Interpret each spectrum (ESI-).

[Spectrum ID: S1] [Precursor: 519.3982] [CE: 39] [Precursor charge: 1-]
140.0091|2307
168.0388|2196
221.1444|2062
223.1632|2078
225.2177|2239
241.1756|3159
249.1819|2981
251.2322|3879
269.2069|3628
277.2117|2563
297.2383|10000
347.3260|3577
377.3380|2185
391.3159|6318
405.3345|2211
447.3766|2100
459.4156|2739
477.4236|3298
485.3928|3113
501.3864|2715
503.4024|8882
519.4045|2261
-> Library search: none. No formula scored well. Precursor loses H2O to 501.3864. RT 10.3 min.

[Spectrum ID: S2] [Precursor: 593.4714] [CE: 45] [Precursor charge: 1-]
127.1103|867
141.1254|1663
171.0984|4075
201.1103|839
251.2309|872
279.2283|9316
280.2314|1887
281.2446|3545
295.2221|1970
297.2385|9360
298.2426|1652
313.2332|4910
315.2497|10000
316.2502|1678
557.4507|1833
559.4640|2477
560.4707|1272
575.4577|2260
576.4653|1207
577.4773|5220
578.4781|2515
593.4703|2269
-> Ion formula probably C36H65O6-. This ion alone may not settle the call. Some main peaks are unassigned, so the spectrum may be mixed. RT 10.3 min.

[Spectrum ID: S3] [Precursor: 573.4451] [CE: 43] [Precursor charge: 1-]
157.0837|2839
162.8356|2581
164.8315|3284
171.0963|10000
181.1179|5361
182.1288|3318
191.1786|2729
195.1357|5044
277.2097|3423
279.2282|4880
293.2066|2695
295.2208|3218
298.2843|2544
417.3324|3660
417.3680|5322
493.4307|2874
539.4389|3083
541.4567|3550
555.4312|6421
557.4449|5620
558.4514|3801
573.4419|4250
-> Ion formula probably C36H61O5-. This scan alone may not settle the call. Some main peaks are unassigned, so the spectrum may be mixed. RT 10.3 min.

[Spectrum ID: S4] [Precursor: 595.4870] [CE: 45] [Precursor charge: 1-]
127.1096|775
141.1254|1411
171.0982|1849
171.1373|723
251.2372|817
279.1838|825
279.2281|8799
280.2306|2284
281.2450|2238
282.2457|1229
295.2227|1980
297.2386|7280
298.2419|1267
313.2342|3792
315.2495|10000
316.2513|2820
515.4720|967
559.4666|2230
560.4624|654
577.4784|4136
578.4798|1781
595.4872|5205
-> The ion at 297.2386 would be the monomer if this is a proton-bound dimer. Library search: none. No formula scored well. Precursor loses H2O to 577.4784, 2 H2O to 559.4666. RT 10.3 min.

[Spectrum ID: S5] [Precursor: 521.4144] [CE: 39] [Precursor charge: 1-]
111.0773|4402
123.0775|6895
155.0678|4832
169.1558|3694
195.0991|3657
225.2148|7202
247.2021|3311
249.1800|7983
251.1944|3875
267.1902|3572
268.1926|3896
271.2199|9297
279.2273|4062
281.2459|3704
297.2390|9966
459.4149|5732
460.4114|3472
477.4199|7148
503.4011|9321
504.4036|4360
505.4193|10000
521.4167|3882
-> Ion formula probably C32H57O5-. This scan alone may not settle the call. Some main peaks are unassigned, so the spectrum may be mixed. RT 10.3 min.

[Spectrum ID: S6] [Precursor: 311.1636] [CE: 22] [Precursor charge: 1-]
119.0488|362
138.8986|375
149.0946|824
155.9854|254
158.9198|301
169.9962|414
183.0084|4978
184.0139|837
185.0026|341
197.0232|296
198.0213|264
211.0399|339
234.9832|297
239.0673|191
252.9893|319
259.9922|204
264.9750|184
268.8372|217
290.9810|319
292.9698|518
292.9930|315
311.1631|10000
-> Ion formula probably C20H23O3-. This scan alone may not settle the call. RT 10.4 min.

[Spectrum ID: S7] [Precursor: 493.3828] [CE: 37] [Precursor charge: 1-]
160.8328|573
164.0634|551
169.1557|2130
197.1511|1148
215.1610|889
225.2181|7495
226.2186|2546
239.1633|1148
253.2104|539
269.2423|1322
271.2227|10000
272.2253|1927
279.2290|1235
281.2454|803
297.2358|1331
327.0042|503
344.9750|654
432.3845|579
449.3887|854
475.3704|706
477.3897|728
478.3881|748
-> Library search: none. No formula scored well. RT 10.4 min.

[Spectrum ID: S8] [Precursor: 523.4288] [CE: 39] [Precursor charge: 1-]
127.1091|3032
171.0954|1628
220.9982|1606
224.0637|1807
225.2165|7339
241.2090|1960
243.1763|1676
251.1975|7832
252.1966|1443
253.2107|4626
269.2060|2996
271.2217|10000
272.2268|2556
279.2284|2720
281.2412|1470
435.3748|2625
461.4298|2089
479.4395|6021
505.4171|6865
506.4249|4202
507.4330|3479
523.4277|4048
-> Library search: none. No formula scored well. Precursor loses H2O to 505.4171, CO2 to 479.4395. RT 10.4 min.

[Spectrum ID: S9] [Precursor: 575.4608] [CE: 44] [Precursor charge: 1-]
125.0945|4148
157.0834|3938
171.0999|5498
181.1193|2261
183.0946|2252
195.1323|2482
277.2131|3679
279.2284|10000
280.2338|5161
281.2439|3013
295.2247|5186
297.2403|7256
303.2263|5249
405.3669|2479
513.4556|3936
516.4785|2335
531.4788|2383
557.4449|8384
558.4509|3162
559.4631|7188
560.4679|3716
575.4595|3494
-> Composition C36H63O5-; not identified further. This scan alone may not settle the call. Some main peaks are unassigned, so the spectrum may be mixed. RT 10.5 min.

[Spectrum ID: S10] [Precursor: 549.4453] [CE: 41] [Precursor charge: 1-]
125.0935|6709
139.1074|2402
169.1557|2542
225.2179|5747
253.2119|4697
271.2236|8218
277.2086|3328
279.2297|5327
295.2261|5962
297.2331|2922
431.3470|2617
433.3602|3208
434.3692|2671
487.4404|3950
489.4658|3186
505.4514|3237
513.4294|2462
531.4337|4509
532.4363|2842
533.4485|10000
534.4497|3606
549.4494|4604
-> Ion formula probably C34H61O5-. This scan alone may not settle the call. Some main peaks are unassigned, so the spectrum may be mixed. RT 10.5 min.

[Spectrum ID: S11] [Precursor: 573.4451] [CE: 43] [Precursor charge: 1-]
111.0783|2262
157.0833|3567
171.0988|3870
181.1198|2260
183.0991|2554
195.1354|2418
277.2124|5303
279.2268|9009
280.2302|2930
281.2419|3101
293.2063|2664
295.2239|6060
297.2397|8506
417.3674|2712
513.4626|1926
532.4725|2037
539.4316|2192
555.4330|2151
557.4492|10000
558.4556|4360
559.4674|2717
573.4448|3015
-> Ion formula probably C36H61O5-. This scan alone may not settle the call. Some main peaks are unassigned, so the spectrum may be mixed. RT 10.5 min.

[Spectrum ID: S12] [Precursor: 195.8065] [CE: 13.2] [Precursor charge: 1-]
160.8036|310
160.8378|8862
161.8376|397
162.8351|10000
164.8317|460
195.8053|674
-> Likely inorganic or metal-containing ion. Confidence 0.80. RT 10.5 min.

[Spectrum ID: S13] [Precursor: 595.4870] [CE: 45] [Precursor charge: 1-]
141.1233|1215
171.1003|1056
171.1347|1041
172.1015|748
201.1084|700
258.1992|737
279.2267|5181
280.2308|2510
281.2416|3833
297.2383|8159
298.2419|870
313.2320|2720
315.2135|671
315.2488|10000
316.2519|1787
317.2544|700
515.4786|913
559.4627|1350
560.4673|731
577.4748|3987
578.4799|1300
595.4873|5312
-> Ion formula probably C36H67O6-. This ion alone may not settle the call. Some main peaks are unassigned, so the spectrum may be mixed. RT 10.5 min.

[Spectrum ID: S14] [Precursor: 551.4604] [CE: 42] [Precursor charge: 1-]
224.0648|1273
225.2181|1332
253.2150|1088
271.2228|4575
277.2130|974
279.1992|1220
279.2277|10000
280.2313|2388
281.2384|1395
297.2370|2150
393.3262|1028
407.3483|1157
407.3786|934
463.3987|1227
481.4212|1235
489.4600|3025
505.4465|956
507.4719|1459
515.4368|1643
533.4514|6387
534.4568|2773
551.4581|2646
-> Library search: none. No formula scored well. Precursor loses H2O to 533.4514, 2 H2O to 515.4368, CO2 to 507.4719. RT 10.5 min.

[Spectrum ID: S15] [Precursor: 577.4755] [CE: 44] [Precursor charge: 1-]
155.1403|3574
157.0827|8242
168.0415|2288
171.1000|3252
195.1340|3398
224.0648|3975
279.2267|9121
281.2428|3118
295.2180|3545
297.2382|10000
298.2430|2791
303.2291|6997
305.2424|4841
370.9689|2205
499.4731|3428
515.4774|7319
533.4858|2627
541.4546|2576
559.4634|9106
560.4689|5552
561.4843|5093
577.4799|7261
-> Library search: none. No formula scored well. Precursor loses H2O to 559.4634, 2 H2O to 541.4546, CO2 to 533.4858. RT 10.5 min.

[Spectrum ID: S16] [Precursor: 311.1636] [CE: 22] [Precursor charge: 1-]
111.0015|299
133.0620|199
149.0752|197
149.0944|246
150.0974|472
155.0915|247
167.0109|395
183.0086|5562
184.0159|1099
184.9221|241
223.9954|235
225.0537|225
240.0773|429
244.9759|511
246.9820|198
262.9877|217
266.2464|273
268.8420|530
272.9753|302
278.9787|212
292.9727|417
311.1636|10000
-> Ion formula probably C20H23O3-. This scan alone may not settle the call. RT 10.5 min.

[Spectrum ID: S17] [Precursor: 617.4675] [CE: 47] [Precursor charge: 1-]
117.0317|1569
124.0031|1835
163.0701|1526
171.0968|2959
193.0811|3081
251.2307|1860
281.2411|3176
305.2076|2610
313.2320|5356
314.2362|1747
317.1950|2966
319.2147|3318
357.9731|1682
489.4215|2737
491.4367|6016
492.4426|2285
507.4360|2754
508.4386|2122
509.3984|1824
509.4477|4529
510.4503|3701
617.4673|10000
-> Ion formula probably C36H66NaO6-. This ion alone may not settle the call. Some main peaks are unassigned, so the spectrum may be mixed. RT 10.5 min.

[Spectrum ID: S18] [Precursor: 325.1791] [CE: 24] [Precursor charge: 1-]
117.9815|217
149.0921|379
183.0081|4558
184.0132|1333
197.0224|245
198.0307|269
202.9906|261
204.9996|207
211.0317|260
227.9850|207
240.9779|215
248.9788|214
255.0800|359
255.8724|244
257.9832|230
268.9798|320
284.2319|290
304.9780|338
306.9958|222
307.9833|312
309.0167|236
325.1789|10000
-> Ion formula probably C21H25O3-. This scan alone may not settle the call. Confidence 0.82. RT 10.6 min.

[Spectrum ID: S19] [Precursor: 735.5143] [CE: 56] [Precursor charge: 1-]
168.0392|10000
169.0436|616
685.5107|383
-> Ion formula probably C39H77ClN2O6P-. RT 10.6 min.

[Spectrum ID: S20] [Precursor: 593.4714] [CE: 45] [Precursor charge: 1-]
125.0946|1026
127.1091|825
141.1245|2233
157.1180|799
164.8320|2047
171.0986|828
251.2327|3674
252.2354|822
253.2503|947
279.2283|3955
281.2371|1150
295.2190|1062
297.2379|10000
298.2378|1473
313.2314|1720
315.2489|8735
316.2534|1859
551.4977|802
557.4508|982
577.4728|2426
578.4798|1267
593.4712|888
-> Ion formula probably C36H65O6-. This scan alone may not settle the call. Some main peaks are unassigned, so the spectrum may be mixed. RT 10.7 min.

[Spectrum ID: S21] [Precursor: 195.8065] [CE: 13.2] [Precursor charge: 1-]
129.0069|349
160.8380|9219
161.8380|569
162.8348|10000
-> Likely inorganic or metal-containing ion. Confidence 0.80. RT 10.7 min.

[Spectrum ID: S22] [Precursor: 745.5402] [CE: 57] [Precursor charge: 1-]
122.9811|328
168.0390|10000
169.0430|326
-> Ion formula probably C40H78N2O8P-. This ion alone may not settle the call. RT 10.7 min.

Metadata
Organism or sample type: Homo sapiens
MS platform: Agilent 6550 QTOF
Clinical group: unexplained infertility
Method: RPLC negative mode
Material: follicular fluid
Sample: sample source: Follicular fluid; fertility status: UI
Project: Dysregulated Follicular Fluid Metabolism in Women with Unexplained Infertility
